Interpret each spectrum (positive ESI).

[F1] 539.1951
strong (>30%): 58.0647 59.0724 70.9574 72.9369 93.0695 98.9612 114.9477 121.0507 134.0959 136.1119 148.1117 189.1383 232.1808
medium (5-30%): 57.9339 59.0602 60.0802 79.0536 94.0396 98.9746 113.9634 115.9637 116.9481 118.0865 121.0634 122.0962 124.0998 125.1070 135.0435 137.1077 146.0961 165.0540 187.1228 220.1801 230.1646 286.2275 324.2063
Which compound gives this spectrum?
Fragments with one fitting formula: 146.0961 C10H12N+, 137.1077 C8H13N2+, 136.1119 C9H14N+, 125.1070 C7H13N2+, 122.0962 C8H12N+, 118.0865 C5H12NO2+, 94.0396 C4H4N3+, 93.0695 C7H9+, 59.0602 C2H7N2+, 58.0647 C3H8N+. No confident formula. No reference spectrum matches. Retention 22.1 min.

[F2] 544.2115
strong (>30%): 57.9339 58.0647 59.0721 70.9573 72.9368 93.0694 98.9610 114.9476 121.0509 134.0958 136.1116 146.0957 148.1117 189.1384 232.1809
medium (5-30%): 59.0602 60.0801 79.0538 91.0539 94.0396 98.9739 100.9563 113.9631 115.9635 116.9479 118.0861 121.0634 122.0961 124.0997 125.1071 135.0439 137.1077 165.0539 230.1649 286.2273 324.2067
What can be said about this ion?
Fragments with one fitting formula: 137.1077 C8H13N2+, 125.1071 C7H13N2+, 122.0961 C8H12N+, 118.0861 C5H12NO2+, 94.0396 C4H4N3+, 91.0539 C7H7+, 79.0538 C6H7+, 59.0602 C2H7N2+. Possible markers: 91.0539 (benzyl or tropylium). No confident formula. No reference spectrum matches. Retention 22.1 min.

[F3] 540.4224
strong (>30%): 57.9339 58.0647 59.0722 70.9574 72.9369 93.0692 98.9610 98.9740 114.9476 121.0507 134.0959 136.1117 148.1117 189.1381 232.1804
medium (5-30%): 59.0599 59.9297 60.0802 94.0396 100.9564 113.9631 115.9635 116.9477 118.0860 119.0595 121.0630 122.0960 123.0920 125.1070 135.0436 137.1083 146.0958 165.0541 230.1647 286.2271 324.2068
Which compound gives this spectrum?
Fragments with one fitting formula: 125.1070 C7H13N2+, 123.0920 C7H11N2+, 118.0860 C5H12NO2+, 94.0396 C4H4N3+, 58.0647 C3H8N+. No confident formula. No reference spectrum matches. Retention 22.2 min.

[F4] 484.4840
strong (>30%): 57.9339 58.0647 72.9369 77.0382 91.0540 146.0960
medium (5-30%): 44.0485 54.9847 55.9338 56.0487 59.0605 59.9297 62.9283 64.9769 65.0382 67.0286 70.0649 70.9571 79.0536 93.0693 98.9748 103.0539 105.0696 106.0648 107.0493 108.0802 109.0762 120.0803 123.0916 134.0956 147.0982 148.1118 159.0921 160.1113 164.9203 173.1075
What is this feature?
Fragments with one fitting formula: 173.1075 C11H13N2+, 159.0921 C10H11N2+, 148.1118 C10H14N+, 123.0916 C7H11N2+, 109.0762 C6H9N2+, 107.0493 C7H7O+, 106.0648 C7H8N+, 105.0696 C8H9+, 103.0539 C8H7+, 91.0540 C7H7+, 70.0649 C4H8N+, 65.0382 C5H5+, 59.0605 C2H7N2+, 58.0647 C3H8N+. Possible markers: 91.0540 (benzyl or tropylium), 70.0649 (proline immonium). No confident formula. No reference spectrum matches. Retention 22.2 min.

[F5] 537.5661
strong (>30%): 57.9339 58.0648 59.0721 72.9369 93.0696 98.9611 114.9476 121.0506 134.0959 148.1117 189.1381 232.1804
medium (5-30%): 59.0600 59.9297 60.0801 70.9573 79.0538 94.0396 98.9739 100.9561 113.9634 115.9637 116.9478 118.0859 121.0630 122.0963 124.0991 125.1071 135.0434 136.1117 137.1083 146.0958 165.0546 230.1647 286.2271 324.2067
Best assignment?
Fragments with one fitting formula: 136.1117 C9H14N+, 125.1071 C7H13N2+, 122.0963 C8H12N+, 94.0396 C4H4N3+, 93.0696 C7H9+, 59.0600 C2H7N2+, 58.0648 C3H8N+. No confident formula. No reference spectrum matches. Retention 22.2 min.

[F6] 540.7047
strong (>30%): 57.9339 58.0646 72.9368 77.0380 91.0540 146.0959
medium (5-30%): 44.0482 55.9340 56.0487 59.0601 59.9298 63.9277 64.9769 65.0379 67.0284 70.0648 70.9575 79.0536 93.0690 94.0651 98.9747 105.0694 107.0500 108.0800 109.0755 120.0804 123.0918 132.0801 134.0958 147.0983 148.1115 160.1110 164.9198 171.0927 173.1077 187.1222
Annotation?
Fragments with one fitting formula: 173.1077 C11H13N2+, 123.0918 C7H11N2+, 94.0651 C6H8N+, 91.0540 C7H7+, 70.0648 C4H8N+, 59.0601 C2H7N2+. Possible markers: 91.0540 (benzyl or tropylium), 70.0648 (proline immonium). No confident formula. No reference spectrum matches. Retention 22.2 min.

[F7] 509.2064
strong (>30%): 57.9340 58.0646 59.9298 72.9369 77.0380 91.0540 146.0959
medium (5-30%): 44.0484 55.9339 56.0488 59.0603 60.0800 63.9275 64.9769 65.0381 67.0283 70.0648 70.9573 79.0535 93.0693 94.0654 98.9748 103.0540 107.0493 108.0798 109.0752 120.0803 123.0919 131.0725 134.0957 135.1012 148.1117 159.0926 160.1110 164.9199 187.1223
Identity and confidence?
Fragments with one fitting formula: 148.1117 C10H14N+, 123.0919 C7H11N2+, 107.0493 C7H7O+, 103.0540 C8H7+, 94.0654 C6H8N+, 91.0540 C7H7+, 70.0648 C4H8N+, 59.0603 C2H7N2+. Possible markers: 91.0540 (benzyl or tropylium), 70.0648 (proline immonium). No confident formula. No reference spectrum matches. Retention 22.2 min.

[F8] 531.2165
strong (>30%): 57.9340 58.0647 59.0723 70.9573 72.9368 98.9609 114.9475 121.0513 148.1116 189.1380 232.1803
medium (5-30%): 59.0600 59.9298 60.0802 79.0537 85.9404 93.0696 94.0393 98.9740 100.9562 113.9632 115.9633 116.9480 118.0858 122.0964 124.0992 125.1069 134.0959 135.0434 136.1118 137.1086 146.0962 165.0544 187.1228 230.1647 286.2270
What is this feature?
Fragments with one fitting formula: 146.0962 C10H12N+, 136.1118 C9H14N+, 122.0964 C8H12N+, 93.0696 C7H9+, 59.0600 C2H7N2+, 58.0647 C3H8N+. No confident formula. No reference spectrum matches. Retention 22.2 min.

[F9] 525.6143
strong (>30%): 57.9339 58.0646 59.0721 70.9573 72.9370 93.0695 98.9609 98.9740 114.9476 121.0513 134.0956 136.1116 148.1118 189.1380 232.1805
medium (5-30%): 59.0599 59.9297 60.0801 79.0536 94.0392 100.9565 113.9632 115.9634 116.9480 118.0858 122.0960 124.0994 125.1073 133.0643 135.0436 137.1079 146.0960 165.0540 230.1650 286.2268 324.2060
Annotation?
Fragments with one fitting formula: 148.1118 C10H14N+, 137.1079 C8H13N2+, 125.1073 C7H13N2+, 93.0695 C7H9+. No confident formula. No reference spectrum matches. Retention 22.2 min.

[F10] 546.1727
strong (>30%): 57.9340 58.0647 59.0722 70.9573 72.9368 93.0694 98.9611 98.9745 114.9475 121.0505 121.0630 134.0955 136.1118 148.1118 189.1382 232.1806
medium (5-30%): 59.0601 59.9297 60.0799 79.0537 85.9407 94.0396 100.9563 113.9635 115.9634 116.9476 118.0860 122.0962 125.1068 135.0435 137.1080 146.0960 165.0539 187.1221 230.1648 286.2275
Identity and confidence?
Fragments with one fitting formula: 148.1118 C10H14N+, 136.1118 C9H14N+, 122.0962 C8H12N+, 118.0860 C5H12NO2+, 94.0396 C4H4N3+, 59.0601 C2H7N2+, 58.0647 C3H8N+. No confident formula. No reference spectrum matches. Retention 22.2 min.

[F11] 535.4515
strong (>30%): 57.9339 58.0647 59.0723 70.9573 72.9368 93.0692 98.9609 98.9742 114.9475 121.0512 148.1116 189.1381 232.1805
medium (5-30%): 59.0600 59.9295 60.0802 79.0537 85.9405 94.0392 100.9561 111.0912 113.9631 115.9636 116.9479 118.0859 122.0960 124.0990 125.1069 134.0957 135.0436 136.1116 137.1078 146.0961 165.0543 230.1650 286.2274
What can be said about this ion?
Fragments with one fitting formula: 146.0961 C10H12N+, 137.1078 C8H13N2+, 118.0859 C5H12NO2+, 59.0600 C2H7N2+. No confident formula. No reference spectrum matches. Retention 22.2 min.

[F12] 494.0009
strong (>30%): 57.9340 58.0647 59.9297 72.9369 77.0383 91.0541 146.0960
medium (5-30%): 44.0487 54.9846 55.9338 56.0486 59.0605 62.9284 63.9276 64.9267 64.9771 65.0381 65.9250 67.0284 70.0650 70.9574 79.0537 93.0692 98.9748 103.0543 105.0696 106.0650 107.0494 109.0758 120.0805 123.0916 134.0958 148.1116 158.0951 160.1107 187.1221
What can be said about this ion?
Fragments with one fitting formula: 123.0916 C7H11N2+, 120.0805 C8H10N+, 109.0758 C6H9N2+, 107.0494 C7H7O+, 106.0650 C7H8N+, 105.0696 C8H9+, 103.0543 C8H7+, 91.0541 C7H7+, 77.0383 C6H5+, 70.0650 C4H8N+, 59.0605 C2H7N2+, 58.0647 C3H8N+. Possible markers: 91.0541 (benzyl or tropylium), 70.0650 (proline immonium). No confident formula. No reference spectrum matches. Retention 22.2 min.

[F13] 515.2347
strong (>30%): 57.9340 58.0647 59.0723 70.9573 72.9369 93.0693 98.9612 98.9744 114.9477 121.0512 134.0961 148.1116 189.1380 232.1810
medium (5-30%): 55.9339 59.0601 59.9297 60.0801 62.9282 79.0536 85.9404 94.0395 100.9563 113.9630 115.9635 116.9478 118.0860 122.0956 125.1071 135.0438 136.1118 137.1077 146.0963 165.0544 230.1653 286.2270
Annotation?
Fragments with one fitting formula: 146.0963 C10H12N+, 137.1077 C8H13N2+, 136.1118 C9H14N+, 134.0961 C9H12N+, 125.1071 C7H13N2+, 118.0860 C5H12NO2+, 59.0601 C2H7N2+. No confident formula. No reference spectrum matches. Retention 22.3 min.

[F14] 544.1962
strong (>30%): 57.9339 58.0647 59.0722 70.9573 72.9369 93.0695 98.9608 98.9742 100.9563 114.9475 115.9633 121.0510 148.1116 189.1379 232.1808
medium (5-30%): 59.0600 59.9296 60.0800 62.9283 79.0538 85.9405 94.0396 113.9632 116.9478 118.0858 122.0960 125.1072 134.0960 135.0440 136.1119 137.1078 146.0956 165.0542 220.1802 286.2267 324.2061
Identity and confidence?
Fragments with one fitting formula: 137.1078 C8H13N2+, 136.1119 C9H14N+, 125.1072 C7H13N2+, 94.0396 C4H4N3+, 93.0695 C7H9+, 59.0600 C2H7N2+. No confident formula. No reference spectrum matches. Retention 22.3 min.

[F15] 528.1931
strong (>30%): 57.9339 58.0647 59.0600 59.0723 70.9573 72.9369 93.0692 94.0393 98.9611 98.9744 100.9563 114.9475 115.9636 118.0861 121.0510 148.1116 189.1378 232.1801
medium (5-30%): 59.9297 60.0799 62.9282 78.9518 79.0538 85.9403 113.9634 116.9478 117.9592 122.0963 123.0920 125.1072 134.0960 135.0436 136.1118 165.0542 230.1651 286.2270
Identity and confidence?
Fragments with one fitting formula: 136.1118 C9H14N+, 125.1072 C7H13N2+, 123.0920 C7H11N2+, 122.0963 C8H12N+, 118.0861 C5H12NO2+, 79.0538 C6H7+, 59.0600 C2H7N2+. No confident formula. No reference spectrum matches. Retention 22.3 min.

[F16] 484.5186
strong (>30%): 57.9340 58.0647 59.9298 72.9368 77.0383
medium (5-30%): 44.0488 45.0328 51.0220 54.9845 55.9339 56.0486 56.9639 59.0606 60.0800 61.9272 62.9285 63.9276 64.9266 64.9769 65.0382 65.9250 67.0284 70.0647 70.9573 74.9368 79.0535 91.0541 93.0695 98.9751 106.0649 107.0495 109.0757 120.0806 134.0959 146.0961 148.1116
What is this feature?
Reads as inorganic or metal-containing ion. (p = 0.80). Retention 22.3 min.

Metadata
Species named by the depositors: Water
Sample: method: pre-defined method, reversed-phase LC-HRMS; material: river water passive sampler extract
Keywords: Network
